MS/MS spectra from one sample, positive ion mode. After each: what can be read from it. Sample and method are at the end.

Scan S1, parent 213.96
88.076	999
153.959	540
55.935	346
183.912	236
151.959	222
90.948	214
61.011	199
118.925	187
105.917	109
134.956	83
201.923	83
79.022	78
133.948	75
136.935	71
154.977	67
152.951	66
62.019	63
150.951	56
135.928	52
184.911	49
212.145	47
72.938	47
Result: Likely inorganic or metal-containing ion. Confidence 0.80. It comes off at 71 s.

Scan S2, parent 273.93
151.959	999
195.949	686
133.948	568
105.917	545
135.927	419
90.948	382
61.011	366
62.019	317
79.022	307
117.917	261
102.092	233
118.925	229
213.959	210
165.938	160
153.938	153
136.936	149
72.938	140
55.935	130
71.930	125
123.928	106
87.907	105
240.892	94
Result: Likely inorganic or metal-containing ion. Confidence 0.80. It comes off at 71 s.

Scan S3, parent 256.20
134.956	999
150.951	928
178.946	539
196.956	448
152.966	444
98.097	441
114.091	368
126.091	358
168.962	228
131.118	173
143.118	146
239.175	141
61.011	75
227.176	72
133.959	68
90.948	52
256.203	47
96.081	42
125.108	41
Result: By mass alone: 143.118 C7H15N2O+, 131.118 C6H15N2O+, 126.091 C7H12NO+. It comes off at 74 s.

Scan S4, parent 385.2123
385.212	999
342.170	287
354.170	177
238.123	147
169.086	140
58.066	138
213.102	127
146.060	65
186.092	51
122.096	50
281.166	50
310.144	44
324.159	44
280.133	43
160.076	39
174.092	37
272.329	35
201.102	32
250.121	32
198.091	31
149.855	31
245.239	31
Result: By mass alone: 169.086 C9H13O3+, 122.096 C8H12N+. It comes off at 79 s.

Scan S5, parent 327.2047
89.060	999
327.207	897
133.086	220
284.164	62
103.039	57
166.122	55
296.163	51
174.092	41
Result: By mass alone: 166.122 C10H16NO+, 103.039 C4H7O3+, 89.060 C4H9O2+. It comes off at 82 s.

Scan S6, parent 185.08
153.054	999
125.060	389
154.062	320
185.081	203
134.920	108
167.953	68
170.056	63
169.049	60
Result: By mass alone: 170.056 C6H8N3O3+, 169.049 C8H9O4+, 153.054 C8H9O3+, 125.060 C7H9O2+. It comes off at 87 s.

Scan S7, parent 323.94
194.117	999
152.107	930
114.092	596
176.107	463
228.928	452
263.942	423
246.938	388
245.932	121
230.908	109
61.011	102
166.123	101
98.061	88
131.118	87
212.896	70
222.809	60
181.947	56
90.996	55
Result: By mass alone: 114.092 C6H12NO+. It comes off at 89 s.

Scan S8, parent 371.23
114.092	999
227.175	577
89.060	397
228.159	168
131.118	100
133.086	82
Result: By mass alone: 131.118 C6H15N2O+, 114.092 C6H12NO+, 89.060 C4H9O2+. It comes off at 94 s.

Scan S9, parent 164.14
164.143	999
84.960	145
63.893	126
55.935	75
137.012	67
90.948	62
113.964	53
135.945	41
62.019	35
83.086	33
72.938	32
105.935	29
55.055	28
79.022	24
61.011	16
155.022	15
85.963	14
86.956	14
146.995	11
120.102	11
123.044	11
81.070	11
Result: By mass alone: 120.102 C5H14NO2+, 83.086 C6H11+. It comes off at 97 s.

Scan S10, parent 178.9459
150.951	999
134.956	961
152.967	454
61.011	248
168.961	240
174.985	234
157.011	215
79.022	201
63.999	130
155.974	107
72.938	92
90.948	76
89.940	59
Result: Likely inorganic or metal-containing ion. Confidence 0.80. It comes off at 104 s.

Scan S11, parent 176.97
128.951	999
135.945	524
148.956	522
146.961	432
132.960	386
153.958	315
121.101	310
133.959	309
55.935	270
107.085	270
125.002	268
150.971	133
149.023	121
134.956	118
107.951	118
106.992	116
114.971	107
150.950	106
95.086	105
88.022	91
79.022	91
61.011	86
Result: Likely inorganic or metal-containing ion. Confidence 0.80. It comes off at 106 s.

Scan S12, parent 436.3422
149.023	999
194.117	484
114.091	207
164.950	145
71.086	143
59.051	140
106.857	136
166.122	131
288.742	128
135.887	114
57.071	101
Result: By mass alone: 166.122 C10H16NO+, 114.091 C6H12NO+. It comes off at 108 s.

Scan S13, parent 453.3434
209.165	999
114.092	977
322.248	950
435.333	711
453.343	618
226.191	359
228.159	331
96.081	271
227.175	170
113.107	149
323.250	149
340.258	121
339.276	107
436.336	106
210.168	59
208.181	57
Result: By mass alone: 114.092 C6H12NO+, 113.107 C6H13N2+, 96.081 C6H10N+. It comes off at 114 s.

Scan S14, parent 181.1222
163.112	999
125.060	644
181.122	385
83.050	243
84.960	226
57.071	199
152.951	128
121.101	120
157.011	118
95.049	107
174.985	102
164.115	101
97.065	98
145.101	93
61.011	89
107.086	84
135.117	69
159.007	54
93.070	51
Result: By mass alone: 163.112 C11H15O+, 125.060 C7H9O2+, 107.086 C8H11+, 97.065 C6H9O+, 95.049 C6H7O+, 93.070 C7H9+, 83.050 C5H7O+. It comes off at 116 s.

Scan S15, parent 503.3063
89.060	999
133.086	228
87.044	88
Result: By mass alone: 89.060 C4H9O2+, 87.044 C4H7O2+. It comes off at 116 s.

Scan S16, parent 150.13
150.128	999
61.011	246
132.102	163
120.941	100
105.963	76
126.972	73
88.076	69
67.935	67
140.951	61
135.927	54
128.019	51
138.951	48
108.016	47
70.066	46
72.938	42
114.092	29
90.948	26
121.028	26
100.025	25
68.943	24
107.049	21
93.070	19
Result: By mass alone: 93.070 C7H9+, 70.066 C4H8N+. It comes off at 120 s.

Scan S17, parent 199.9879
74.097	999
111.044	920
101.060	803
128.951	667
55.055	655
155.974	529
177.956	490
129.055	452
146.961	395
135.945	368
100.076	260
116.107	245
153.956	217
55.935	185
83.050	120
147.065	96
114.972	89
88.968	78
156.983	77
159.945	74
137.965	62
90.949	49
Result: Likely iron adduct ion: FeC5H8N2O3+. A better scan would help confirm this. Confidence 0.94. It comes off at 120 s.

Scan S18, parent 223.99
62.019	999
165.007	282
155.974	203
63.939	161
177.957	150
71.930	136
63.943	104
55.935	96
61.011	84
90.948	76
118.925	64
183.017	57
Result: Likely inorganic or metal-containing ion. A better scan would help confirm this. Confidence 0.78. It comes off at 123 s.

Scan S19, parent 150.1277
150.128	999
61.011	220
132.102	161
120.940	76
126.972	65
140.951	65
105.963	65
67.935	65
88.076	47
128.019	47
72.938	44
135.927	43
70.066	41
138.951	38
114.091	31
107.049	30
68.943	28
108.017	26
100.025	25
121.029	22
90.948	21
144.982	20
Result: No confident match or formula. It comes off at 124 s.

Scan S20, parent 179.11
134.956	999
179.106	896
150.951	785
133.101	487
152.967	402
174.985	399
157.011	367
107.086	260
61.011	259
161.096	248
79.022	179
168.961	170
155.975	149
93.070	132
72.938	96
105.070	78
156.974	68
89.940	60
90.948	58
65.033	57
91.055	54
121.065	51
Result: No annotation. It comes off at 124 s.

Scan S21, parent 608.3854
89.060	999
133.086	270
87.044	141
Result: By mass alone: 89.060 C4H9O2+, 87.044 C4H7O2+. It comes off at 126 s.

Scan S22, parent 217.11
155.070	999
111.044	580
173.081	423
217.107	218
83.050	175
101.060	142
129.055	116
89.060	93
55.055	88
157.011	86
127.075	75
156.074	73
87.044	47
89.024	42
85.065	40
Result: By mass alone: 83.050 C5H7O+. It comes off at 126 s.

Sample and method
Organism or sample type: Euphorbiaceae
Acquired on: Q-Exactive Plus
Preparation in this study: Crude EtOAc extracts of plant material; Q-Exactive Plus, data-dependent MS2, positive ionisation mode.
Setting: New Caledonia
Material: plant crude extract
Extract: ethyl acetate
Method: Q-Exactive Plus, ddMS2, positive mode
Data set: New Caledonian Euphorbiaceae part1
